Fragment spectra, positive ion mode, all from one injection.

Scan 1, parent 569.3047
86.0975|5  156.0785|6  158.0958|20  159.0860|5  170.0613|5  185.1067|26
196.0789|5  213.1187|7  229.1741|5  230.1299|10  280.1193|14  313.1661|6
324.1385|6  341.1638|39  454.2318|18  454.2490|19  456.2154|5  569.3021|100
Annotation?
Small ions: 86.0975 C5H12N+. Eluted at 15.8 min.

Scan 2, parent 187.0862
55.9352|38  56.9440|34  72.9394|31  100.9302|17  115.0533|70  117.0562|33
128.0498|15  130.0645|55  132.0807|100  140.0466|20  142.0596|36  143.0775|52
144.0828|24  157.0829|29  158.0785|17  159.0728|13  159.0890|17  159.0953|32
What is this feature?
Tentative composition C11H11N2O+. The call may need more than this one scan. Eluted at 15.8 min.

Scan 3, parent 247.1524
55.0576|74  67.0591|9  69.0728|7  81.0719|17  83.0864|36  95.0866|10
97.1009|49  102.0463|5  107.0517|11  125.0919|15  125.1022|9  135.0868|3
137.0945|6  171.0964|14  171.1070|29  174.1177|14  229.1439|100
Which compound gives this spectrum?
Losses from the precursor: H2O to 229.1439. Small ions: 97.1009 C7H13+, 95.0866 C7H11+, 83.0864 C6H11+. Eluted at 15.8 min.

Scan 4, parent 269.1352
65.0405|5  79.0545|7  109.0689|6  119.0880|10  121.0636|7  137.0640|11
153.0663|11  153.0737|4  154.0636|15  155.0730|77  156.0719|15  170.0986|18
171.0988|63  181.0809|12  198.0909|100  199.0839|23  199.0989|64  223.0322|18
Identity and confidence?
Composition C12H22NaO5+; not identified further. This ion alone may not settle the call. Eluted at 15.8 min.

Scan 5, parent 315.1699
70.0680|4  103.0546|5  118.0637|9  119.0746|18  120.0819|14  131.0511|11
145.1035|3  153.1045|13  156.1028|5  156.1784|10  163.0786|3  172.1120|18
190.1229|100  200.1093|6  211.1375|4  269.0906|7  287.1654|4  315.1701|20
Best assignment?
Likely formula C18H22N2O3 ([M+H]+, ion C18H23N2O3+). Eluted at 15.8 min.
Peak formulas, by exact mass: m/z 315.1701 C18H23N2O3+ precursor; m/z 190.1229 C12H16NO+; m/z 172.1120 C12H14N+; m/z 156.1028 C8H14NO2+; m/z 120.0819 C8H10N+; m/z 103.0546 C8H7+

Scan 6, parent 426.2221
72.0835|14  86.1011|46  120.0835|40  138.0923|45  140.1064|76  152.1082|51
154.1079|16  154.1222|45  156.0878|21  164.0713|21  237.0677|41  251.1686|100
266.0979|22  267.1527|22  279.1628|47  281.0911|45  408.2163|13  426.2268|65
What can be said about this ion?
Small ions: 152.1082 C9H14NO+, 138.0923 C8H12NO+. Eluted at 15.8 min.

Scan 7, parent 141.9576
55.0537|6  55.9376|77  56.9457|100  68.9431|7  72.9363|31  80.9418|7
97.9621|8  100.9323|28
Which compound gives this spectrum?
Likely inorganic or metal-containing ion. Eluted at 15.8 min.

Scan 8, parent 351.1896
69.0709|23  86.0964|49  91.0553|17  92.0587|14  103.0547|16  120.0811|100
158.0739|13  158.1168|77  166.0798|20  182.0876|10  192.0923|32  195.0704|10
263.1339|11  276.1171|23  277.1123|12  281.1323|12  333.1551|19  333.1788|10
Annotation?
Small ions: 120.0811 C8H10N+, 103.0547 C8H7+, 91.0553 C7H7+, 86.0964 C5H12N+, 69.0709 C5H9+. Eluted at 15.8 min.

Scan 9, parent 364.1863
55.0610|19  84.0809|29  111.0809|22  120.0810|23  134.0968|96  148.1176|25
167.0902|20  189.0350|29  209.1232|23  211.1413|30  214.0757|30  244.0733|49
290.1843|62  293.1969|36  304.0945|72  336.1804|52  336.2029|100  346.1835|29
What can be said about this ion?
Small ions: 134.0968 C9H12N+, 120.0810 C8H10N+, 84.0809 C5H10N+. Eluted at 15.8 min.

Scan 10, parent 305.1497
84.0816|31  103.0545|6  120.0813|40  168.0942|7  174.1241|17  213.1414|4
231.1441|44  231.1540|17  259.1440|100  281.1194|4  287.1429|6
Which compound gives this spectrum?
Losses from the precursor: CH2O2 to 259.1440. Small ions: 120.0813 C8H10N+, 103.0545 C8H7+, 84.0816 C5H10N+. Eluted at 15.8 min.

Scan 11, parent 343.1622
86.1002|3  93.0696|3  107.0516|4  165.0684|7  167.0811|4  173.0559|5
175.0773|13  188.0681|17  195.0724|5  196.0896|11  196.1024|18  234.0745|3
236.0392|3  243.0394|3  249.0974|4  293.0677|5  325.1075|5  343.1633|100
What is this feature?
Likely formula C17H24N2O4 ([M+Na]+, ion C17H24N2NaO4+). Class: Carboxylic acids and derivatives. This ion alone may not settle the call. Eluted at 15.8 min.
Peak formulas, by exact mass: m/z 343.1633 C17H24N2NaO4+ precursor; m/z 249.0974 C11H16NNaO4+•; m/z 243.0394 C10H8N2NaO4+; m/z 234.0745 C10H13NNaO4+; m/z 196.0896 C14H12O+•; m/z 188.0681 C9H11NNaO2+; m/z 173.0559 C6H9N2O4+; m/z 167.0811 C8H11N2O2+; m/z 93.0696 C7H9+

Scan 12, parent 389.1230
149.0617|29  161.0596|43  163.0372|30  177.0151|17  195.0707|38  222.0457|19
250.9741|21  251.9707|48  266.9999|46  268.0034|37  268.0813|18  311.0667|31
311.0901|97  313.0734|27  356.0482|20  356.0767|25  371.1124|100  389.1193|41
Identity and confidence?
Losses from the precursor: H2O to 371.1124. Eluted at 15.8 min.

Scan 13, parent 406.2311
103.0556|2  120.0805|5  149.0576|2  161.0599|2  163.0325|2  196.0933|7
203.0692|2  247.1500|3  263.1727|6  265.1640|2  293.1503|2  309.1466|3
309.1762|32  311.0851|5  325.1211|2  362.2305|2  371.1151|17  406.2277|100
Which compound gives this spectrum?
Small ions: 120.0805 C8H10N+, 103.0556 C8H7+. Eluted at 15.9 min.

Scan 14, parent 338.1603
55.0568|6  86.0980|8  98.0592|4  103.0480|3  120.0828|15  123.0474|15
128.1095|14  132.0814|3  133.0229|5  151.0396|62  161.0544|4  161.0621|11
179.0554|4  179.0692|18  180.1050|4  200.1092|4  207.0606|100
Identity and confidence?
Tentative composition C17H24NO6+. Some main peaks are unassigned, so the spectrum may be mixed. Eluted at 15.9 min.

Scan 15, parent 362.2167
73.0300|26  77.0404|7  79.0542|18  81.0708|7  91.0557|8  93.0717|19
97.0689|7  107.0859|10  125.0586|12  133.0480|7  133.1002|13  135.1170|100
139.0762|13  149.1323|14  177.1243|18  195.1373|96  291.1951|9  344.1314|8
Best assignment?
Tentative composition C17H32NO7+. The call may need more than this one scan. Eluted at 15.9 min.
Peak formulas, by exact mass: m/z 195.1373 C12H19O2+; m/z 149.1323 C11H17+; m/z 139.0762 C8H11O2+; m/z 135.1170 C10H15+; m/z 107.0859 C8H11+; m/z 81.0708 C6H9+; m/z 79.0542 C6H7+

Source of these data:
Source given for the study: vinegar
Acquired on: Agilent 5977B,  TripleTOF5600
Material: commercial vinegar
Title: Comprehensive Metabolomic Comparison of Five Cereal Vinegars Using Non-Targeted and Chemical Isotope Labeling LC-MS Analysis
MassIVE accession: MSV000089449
